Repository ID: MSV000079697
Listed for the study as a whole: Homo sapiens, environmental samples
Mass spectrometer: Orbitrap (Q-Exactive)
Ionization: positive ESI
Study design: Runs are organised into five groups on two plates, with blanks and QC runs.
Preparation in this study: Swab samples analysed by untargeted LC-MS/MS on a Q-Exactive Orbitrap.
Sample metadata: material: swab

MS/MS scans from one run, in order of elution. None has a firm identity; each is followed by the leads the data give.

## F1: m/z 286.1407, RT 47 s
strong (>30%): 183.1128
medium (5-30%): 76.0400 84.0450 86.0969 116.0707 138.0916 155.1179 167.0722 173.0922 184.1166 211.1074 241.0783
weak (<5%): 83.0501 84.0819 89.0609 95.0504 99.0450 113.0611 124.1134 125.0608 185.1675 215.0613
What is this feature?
Ion C12H20N3O5+, likely [M+H]+ of C12H19N3O5; structure open. Confidence 0.73.
Chance of each structure for C12H21N3O6 [M+H-H2O]+: 0.10 Glu-Val-Gly, CC(C)C(NC(=O)C(N)CCC(=O)O)C(=O)NCC(=O)O; 0.90 not listed
Assigned peaks: 211.1074 C10H15N2O3+; 183.1128 C9H15N2O2+; 173.0922 C7H13N2O3+; 155.1179 C8H15N2O+; 138.0916 C8H12NO+; 116.0707 C5H10NO2+; 86.0969 C5H12N+; 84.0450 C4H6NO+; 76.0400 C2H6NO2+

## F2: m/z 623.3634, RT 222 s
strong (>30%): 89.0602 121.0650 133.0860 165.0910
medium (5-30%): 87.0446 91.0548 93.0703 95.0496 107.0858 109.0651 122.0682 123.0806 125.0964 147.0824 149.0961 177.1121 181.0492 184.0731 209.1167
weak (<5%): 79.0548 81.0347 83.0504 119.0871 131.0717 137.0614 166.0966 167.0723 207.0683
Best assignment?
Tentatively OCCOCCOCCOCCOCCOCCOCCOCCOCCOCCOCCOCCOc1ccccc1 (C30H54O13, [M+H]+). Confidence 0.69.
Chance of each structure for C30H54O13 [M+H]+: 0.69 OCCOCCOCCOCCOCCOCCOCCOCCOCCOCCOCCOCCOc1ccccc1; 0.31 not listed
Assigned peaks: 209.1167 C12H17O3+; 184.0731 C9H12O4+•; 181.0492 C9H9O4+; 177.1121 C8H17O4+; 165.0910 C10H13O2+; 149.0961 C10H13O+; 133.0860 C6H13O3+; 121.0650 C8H9O+; 109.0651 C7H9O+; 107.0858 C8H11+; 95.0496 C6H7O+; 93.0703 C7H9+; 91.0548 C7H7+; 89.0602 C4H9O2+; 87.0446 C4H7O2+; 79.0548 C6H7+

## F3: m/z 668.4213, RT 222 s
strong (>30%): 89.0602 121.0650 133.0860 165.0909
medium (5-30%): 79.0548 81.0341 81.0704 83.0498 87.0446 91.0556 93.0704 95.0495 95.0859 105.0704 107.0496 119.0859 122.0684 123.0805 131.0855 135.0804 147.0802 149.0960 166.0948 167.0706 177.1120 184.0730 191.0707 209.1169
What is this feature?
Candidate ion formulas, none certain: C32H62NO13+ 0.65. If right, neutral C32H58O13, [M+NH4]+. Under C32H62NO13+: fragments: 209.1169 C12H17O3+, 191.0707 C11H11O3+, 177.1120 C8H17O4+, 167.0706 C9H11O3+, 165.0909 C10H13O2+, 149.0960 C10H13O+, 147.0802 C10H11O+, 133.0860 C6H13O3+, 131.0855 C10H11+, 121.0650 C8H9O+, 119.0859 C9H11+, 107.0496 C7H7O+, 105.0704 C8H9+, 95.0859 C7H11+, 95.0495 C6H7O+, 93.0704 C7H9+, 89.0602 C4H9O2+, 87.0446 C4H7O2+, 83.0498 C5H7O+, 81.0704 C6H9+, 81.0341 C5H5O+, 79.0548 C6H7+.

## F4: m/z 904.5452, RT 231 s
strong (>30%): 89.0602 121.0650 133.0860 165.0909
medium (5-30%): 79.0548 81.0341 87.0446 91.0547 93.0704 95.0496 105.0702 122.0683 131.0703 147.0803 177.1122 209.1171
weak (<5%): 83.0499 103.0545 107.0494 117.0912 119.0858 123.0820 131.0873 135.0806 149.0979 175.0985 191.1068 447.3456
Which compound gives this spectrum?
Tentatively OCCOCCOCCOCCOCCOCCOCCOCCOCCOCCOCCOCCOCCOCCOCCOCCOCCOCCOc1ccccc1 (C42H78O19, [M+NH4]+). Confidence 0.62.
Chance of each structure for C42H78O19 [M+NH4]+: 0.62 OCCOCCOCCOCCOCCOCCOCCOCCOCCOCCOCCOCCOCCOCCOCCOCCOCCOCCOc1ccccc1; 0.38 not listed
Assigned peaks: 209.1171 C12H17O3+; 177.1122 C8H17O4+; 165.0909 C10H13O2+; 147.0803 C10H11O+; 133.0860 C6H13O3+; 131.0703 C6H11O3+; 121.0650 C8H9O+; 119.0858 C9H11+; 117.0912 C6H13O2+; 105.0702 C8H9+; 103.0545 C8H7+; 95.0496 C6H7O+; 93.0704 C7H9+; 91.0547 C7H7+; 89.0602 C4H9O2+; 87.0446 C4H7O2+; 83.0499 C5H7O+; 81.0341 C5H5O+; 79.0548 C6H7+

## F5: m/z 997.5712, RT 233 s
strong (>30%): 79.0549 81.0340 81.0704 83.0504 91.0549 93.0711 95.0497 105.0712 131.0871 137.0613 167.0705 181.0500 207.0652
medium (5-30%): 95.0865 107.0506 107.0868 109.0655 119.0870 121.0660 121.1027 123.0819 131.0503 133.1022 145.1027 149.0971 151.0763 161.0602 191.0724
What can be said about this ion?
Ion formula probably C52H85O18+. Confidence 0.83.
Chance of each structure for C52H84O18 [M+H]+: 0.21 spirastrellolide C, COC1CC2CCC(C)C(O)C(O)C3OC4(CCC(C)C(CC(O)CC(O)C(O)C5CCCC(CC(=O)OC6CC7(OC6CC=CCC=CCC(O)C(=O)O)OC(CCC7C)(C1)O2)O5)O4)CCC3OC; 0.79 not listed
Assigned peaks: 207.0652 C11H11O4+; 181.0500 C9H9O4+; 167.0705 C9H11O3+; 161.0602 C10H9O2+; 151.0763 C9H11O2+; 149.0971 C10H13O+; 133.1022 C10H13+; 109.0655 C7H9O+; 95.0865 C7H11+; 95.0497 C6H7O+; 91.0549 C7H7+; 81.0704 C6H9+; 81.0340 C5H5O+; 79.0549 C6H7+

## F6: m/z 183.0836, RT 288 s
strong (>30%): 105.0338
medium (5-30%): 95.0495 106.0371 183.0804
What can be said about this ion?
Ion C10H15OS+, likely [M+H]+ of C10H14OS; structure open. Confidence 0.72.
Chance of each structure for C10H14OS [M+H]+: 0.13 CS(C)(C)C(=O)c1ccccc1; 0.87 not listed
Assigned peaks: 105.0338 C7H5O+; 95.0495 C6H7O+

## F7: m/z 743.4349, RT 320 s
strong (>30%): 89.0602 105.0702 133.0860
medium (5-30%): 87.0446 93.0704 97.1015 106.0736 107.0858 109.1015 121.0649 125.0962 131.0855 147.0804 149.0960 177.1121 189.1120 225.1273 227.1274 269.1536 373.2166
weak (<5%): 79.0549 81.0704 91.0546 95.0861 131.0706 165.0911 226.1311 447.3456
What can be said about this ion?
Low-mass fragments fit 133.0860 C6H13O3+, 131.0855 C10H11+, 121.0649 C8H9O+, 109.1015 C8H13+, 107.0858 C8H11+, 105.0702 C8H9+, 97.1015 C7H13+, 93.0704 C7H9+, 89.0602 C4H9O2+, 87.0446 C4H7O2+. Candidate ion formulas, none certain: C42H63O11+ 0.48.

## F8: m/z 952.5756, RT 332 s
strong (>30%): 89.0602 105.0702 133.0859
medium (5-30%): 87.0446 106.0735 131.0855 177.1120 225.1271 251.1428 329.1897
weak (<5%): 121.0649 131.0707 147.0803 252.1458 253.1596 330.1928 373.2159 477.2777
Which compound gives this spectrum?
Low-mass fragments fit 133.0859 C6H13O3+, 131.0855 C10H11+, 105.0702 C8H9+, 89.0602 C4H9O2+, 87.0446 C4H7O2+.
